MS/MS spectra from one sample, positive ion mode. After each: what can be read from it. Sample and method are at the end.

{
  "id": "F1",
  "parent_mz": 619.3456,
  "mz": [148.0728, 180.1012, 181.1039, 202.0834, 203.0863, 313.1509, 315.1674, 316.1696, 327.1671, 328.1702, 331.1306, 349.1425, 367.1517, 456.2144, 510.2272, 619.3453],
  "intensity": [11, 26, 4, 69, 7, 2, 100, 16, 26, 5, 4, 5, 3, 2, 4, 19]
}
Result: [M+Na]+ of C33H48N4O6, probably Stercobilinogen, CCC1C(=O)NC(Cc2[nH]c(Cc3[nH]c(CC4NC(=O)C(C)C4CC)c(C)c3CCC(=O)O)c(CCC(=O)O)c2C)C1C. Retention 326 s.
Ranked candidates for C33H48N4O6 [M+Na]+: Stercobilinogen, CCC1C(=O)NC(Cc2[nH]c(Cc3[nH]c(CC4NC(=O)C(C)C4CC)c(C)c3CCC(=O)O)c(CCC(=O)O)c2C)C1C 75%; something else 25%
Peaks: 619.3453: C33H48N4NaO6+ (precursor); 349.1425: C22H21O4+; 327.1671: C17H24N2NaO3+; 315.1674: C16H24N2NaO3+; 202.0834: C10H13NNaO2+; 180.1012: C10H14NO2+; 148.0728: C7H11NNaO+

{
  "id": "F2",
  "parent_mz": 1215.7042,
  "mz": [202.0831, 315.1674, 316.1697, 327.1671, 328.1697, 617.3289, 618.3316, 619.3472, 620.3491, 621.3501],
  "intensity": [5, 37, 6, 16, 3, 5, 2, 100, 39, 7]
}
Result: Tentative composition C66H96N8NaO12+. Some main peaks are unassigned, so the spectrum may be mixed. Retention 326 s.

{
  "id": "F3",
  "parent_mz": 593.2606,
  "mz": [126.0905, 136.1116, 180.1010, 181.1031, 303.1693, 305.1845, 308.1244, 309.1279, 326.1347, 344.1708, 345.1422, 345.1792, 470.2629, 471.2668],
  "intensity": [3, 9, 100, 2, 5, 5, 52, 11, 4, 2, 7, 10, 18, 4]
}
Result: [2M+Na]+ of C17H19NO3, probably Piperine, O=C(C=CC=Cc1ccc2c(c1)OCO2)N1CCCCC1. Likely class: Benzodioxoles. This ion alone may not settle the call. Retention 334 s.
Peaks: 345.1792: C19H25N2O4+; 308.1244: C17H19NNaO3+; 305.1845: C17H25N2O3+; 303.1693: C17H23N2O3+; 180.1010: C10H14NO2+; 136.1116: C9H14N+

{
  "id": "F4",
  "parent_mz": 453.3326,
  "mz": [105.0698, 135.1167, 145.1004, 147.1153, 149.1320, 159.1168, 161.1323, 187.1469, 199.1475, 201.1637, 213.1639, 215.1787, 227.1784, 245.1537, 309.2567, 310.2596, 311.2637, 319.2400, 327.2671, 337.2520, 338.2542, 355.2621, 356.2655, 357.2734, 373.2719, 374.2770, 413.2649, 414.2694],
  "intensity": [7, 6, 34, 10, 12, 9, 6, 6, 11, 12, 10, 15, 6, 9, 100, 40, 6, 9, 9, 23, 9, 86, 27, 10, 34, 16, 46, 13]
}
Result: Fragments with one fitting formula: 161.1323 C12H17+, 159.1168 C12H15+, 149.1320 C11H17+, 145.1004 C11H13+, 135.1167 C10H15+, 105.0698 C8H9+. Formula: undetermined. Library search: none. Retention 341 s.

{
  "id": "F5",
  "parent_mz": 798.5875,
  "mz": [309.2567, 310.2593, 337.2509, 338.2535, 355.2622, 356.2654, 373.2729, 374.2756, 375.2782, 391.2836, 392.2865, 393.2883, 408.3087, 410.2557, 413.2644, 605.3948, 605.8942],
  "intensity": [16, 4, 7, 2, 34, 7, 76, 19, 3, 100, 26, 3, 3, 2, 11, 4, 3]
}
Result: Likely 12-Ketolithocholic acid, CC(CCC(=O)O)C1CCC2C3CCC4CC(O)CCC4(C)C3CC(=O)C12C or a close isomer (C24H38O4, [2M+NH4]+). Likely class: Steroids and steroid derivatives. This ion alone may not settle the call. Retention 342 s.
Peaks: 391.2836: C24H39O4+; 373.2729: C24H37O3+; 355.2622: C24H35O2+; 337.2509: C24H33O+; 309.2567: C23H33+

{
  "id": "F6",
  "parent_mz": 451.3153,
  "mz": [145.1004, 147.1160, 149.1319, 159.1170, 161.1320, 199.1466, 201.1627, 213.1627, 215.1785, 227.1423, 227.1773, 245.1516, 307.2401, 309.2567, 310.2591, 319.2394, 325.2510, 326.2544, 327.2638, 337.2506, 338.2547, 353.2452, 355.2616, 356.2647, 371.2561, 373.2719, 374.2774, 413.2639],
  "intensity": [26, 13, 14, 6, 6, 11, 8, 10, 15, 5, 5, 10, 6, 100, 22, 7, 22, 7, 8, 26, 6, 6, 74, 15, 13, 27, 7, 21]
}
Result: Ranked ion formulas (unconfirmed): C25H43N2O5+, score 0.68. Assuming C25H43N2O5+: fragments: 373.2719 C24H37O3+, 371.2561 C24H35O3+, 355.2616 C24H35O2+, 353.2452 C24H33O2+, 337.2506 C24H33O+, 327.2638 C18H35N2O3+, 325.2510 C23H33O+, 319.2394 C24H31+, 309.2567 C23H33+, 307.2401 C23H31+, 245.1516 C16H21O2+, 227.1423 C16H19O+, 215.1785 C16H23+, 213.1627 C16H21+, 201.1627 C15H21+, 199.1466 C15H19+, 161.1320 C12H17+, 159.1170 C12H15+, 149.1319 C11H17+, 147.1160 C11H15+, 145.1004 C11H13+. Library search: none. Retention 345 s.

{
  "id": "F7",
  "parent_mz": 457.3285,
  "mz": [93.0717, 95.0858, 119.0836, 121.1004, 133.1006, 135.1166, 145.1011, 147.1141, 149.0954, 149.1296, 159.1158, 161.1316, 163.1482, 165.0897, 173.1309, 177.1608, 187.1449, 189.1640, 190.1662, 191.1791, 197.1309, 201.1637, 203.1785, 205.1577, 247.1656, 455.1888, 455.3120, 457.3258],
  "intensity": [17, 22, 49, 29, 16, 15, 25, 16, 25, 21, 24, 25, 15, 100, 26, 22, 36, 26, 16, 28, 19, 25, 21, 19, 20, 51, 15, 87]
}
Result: Fragments with one fitting formula: 163.1482 C12H19+, 161.1316 C12H17+, 159.1158 C12H15+, 149.0954 C10H13O+, 145.1011 C11H13+, 135.1166 C10H15+, 133.1006 C10H13+, 121.1004 C9H13+, 95.0858 C7H11+. Formula: undetermined. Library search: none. Retention 353 s.

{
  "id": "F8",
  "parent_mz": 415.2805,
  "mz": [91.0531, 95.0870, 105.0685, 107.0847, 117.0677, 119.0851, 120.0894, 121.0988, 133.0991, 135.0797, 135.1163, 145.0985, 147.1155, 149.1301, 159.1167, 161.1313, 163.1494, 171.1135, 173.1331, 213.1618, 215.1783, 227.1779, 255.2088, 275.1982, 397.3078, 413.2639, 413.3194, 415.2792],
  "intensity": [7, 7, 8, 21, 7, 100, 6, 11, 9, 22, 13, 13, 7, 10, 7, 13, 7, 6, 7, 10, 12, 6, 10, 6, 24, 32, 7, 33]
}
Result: Likely ChenoDeoxyCholic acid, CC(CCC(=O)O)C1CCC2C3C(O)CC4CC(O)CCC4(C)C3CCC12C or a close isomer (C24H40O4, [M+Na]+). Retention 367 s.
Ranked candidates for C24H40O4 [M+Na]+: Deoxycholic acid, CC(CCC(=O)O)C1CCC2C3CCC4CC(O)CCC4(C)C3CC(O)C12C 20%; CC(CCC(=O)O)C1CCC2C3CCC4CC(O)CCC4(C)C3C(O)CC12C 8%; ChenoDeoxyCholic acid, CC(CCC(=O)O)C1CCC2C3C(O)CC4CC(O)CCC4(C)C3CCC12C 8%; Isodeoxycholic acid, CC(CCC(=O)O)C1CCC2C3C(O)CC4CCCCC4(C)C3CC(O)C12C 7%; CC(CCC(=O)O)C1CC(O)C2C3CCC4CC(O)CCC4(C)C3CCC12C 6%; something else 51%
Peaks: 415.2792: C24H40NaO4+ (precursor); 275.1982: C16H28NaO2+; 255.2088: C19H27+; 227.1779: C17H23+; 215.1783: C16H23+; 161.1313: C12H17+; 159.1167: C12H15+; 147.1155: C11H15+; 135.1163: C10H15+; 135.0797: C9H11O+; 119.0851: C9H11+; 107.0847: C8H11+; 105.0685: C8H9+; 91.0531: C7H7+

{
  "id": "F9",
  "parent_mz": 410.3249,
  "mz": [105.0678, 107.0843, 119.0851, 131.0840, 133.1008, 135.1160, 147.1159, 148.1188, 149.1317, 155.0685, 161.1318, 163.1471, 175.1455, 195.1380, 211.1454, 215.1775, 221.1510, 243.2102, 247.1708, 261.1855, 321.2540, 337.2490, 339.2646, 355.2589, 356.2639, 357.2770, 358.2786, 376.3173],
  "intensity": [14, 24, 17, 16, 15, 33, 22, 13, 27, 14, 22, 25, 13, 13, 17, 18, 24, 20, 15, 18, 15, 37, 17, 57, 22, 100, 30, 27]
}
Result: Likely Deoxycholic acid, CC(CCC(=O)O)C1CCC2C3CCC4CC(O)CCC4(C)C3CC(O)C12C or a close isomer (C24H40O4, [M+NH4]+). Retention 367 s.

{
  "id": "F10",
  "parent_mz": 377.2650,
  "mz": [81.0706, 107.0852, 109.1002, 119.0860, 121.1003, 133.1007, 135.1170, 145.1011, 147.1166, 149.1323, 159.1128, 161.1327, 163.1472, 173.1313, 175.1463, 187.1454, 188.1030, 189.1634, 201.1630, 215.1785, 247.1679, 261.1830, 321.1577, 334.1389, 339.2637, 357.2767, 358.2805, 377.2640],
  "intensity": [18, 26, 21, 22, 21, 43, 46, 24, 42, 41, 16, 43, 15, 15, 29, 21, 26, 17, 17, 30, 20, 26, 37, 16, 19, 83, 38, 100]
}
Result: Fragments with one fitting formula: 173.1313 C13H17+, 163.1472 C12H19+, 149.1323 C11H17+, 147.1166 C11H15+, 145.1011 C11H13+, 135.1170 C10H15+, 133.1007 C10H13+, 121.1003 C9H13+, 109.1002 C8H13+, 107.0852 C8H11+. Formula: undetermined. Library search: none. Retention 368 s.

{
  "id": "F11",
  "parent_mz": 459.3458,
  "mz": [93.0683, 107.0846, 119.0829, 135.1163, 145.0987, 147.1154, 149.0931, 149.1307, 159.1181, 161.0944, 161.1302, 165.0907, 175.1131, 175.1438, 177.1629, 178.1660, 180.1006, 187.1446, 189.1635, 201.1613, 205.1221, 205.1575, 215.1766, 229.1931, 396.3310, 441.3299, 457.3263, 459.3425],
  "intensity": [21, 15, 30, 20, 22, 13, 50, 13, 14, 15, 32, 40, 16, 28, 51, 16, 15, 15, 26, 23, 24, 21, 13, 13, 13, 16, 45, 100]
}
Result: Composition C29H47O4+; not identified further. Retention 372 s.

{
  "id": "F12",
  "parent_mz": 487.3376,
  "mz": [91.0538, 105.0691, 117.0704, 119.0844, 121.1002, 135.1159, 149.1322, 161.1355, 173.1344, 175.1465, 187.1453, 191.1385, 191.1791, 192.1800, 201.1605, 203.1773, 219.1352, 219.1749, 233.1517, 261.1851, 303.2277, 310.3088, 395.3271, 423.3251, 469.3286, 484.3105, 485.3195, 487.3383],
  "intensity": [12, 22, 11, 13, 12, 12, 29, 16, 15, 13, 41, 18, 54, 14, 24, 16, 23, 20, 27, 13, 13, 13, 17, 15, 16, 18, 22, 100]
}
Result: Fragments with one fitting formula: 149.1322 C11H17+, 135.1159 C10H15+, 121.1002 C9H13+, 119.0844 C9H11+, 105.0691 C8H9+, 91.0538 C7H7+. Ranked ion formulas (unconfirmed): C28H48NaO5+, score 0.11. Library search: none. Retention 378 s.

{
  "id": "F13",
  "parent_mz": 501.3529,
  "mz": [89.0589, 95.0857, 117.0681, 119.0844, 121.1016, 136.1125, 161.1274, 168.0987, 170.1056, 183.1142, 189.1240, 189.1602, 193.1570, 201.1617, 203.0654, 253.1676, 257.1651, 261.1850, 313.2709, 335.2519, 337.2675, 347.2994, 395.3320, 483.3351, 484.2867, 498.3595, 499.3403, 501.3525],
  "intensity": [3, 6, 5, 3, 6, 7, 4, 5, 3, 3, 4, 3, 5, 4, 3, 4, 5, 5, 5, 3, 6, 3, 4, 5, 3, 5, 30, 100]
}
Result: Tentative composition C29H50NaO5+. Retention 385 s.

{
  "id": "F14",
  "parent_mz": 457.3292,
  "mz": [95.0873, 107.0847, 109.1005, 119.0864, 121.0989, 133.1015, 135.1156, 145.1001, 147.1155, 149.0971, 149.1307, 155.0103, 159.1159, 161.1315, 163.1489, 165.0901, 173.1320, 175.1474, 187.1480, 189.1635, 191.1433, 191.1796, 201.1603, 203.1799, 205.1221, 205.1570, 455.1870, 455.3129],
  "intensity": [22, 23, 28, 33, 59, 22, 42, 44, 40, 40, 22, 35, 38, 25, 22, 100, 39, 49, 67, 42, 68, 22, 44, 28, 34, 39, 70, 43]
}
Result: Likely formula C29H44O4 ([M+H]+, ion C29H45O4+). Retention 386 s.
Ranked candidates for C29H44O4 [M+H]+: CC(C)=CCCC1=C2C(CC3(C)C2CC(O)C2C4(C)CCC(O)C(C)C4CCC23C)OC1=O 32%; something else 68%
Peaks: 205.1570: C14H21O+; 205.1221: C13H17O2+; 191.1796: C14H23+; 191.1433: C13H19O+; 189.1635: C14H21+; 187.1480: C14H19+; 175.1474: C13H19+; 173.1320: C13H17+; 165.0901: C10H13O2+; 161.1315: C12H17+; 159.1159: C12H15+; 147.1155: C11H15+; 145.1001: C11H13+; 135.1156: C10H15+; 133.1015: C10H13+; 109.1005: C8H13+; 107.0847: C8H11+

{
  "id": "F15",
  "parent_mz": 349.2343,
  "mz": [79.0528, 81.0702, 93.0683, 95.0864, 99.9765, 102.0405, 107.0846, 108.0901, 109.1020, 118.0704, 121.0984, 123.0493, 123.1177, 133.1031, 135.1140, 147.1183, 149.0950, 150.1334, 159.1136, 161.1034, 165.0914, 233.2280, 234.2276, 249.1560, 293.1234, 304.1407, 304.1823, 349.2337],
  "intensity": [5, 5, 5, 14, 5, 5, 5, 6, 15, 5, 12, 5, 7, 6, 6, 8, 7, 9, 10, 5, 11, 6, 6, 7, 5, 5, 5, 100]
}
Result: Composition C19H34NaO4+; not identified further. This ion alone may not settle the call. Retention 389 s.

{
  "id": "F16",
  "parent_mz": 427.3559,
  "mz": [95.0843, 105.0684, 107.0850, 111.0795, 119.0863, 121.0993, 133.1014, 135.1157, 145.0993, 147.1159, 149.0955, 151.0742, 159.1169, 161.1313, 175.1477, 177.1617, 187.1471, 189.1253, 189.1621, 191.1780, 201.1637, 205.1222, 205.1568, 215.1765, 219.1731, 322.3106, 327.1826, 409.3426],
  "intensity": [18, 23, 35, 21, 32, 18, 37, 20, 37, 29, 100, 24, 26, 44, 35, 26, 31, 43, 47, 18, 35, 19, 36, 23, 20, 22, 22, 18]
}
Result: Likely formula C29H46O2 ([M+H]+, ion C29H47O2+). Retention 403 s.
Peaks: 219.1731: C15H23O+; 205.1222: C13H17O2+; 201.1637: C15H21+; 191.1780: C14H23+; 189.1621: C14H21+; 187.1471: C14H19+; 175.1477: C13H19+; 161.1313: C12H17+; 159.1169: C12H15+; 151.0742: C9H11O2+; 149.0955: C10H13O+; 147.1159: C11H15+; 135.1157: C10H15+; 133.1014: C10H13+; 111.0795: C7H11O+; 107.0850: C8H11+; 95.0843: C7H11+

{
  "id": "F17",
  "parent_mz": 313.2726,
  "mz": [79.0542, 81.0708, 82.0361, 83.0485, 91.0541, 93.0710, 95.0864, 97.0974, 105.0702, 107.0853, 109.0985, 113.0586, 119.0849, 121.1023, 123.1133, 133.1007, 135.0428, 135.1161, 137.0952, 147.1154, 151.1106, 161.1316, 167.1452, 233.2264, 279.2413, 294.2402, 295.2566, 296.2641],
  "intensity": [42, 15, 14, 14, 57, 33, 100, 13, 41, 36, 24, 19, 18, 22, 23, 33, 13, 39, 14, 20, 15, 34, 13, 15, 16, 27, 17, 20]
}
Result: Tentative composition C19H37O3+. Retention 415 s.

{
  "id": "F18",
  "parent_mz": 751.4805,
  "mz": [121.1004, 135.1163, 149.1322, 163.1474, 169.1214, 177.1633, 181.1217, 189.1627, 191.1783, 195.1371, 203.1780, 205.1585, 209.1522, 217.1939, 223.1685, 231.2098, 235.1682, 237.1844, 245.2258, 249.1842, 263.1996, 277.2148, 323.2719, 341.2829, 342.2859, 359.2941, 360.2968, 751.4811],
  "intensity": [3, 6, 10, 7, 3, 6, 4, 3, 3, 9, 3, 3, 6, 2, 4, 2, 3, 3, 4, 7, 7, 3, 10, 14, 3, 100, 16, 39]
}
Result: Fragments with one fitting formula: 163.1474 C12H19+, 149.1322 C11H17+, 135.1163 C10H15+. Formula: undetermined. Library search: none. Retention 418 s.

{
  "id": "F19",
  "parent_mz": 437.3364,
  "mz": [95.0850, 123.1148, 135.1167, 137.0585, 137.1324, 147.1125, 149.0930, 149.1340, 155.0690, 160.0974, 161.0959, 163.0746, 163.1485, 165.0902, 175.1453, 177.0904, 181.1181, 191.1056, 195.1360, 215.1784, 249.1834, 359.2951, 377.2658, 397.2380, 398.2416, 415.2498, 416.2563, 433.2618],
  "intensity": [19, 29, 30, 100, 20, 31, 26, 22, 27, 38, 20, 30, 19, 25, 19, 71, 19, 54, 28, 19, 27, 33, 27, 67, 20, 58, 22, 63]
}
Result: Fragments with one fitting formula: 147.1125 C6H15N2O2+, 137.1324 C10H17+, 135.1167 C10H15+, 95.0850 C7H11+. Formula: undetermined. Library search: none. Retention 420 s.

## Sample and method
Source: Homo sapiens
MS platform: maXis (Bruker Daltonics maXis series)
Preparation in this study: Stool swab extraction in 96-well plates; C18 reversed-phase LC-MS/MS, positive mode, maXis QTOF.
Material: human stool
Dose: dilution factor 2
Study: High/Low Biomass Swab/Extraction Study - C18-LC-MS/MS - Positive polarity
Tags: HighBiomass, LowBiomass
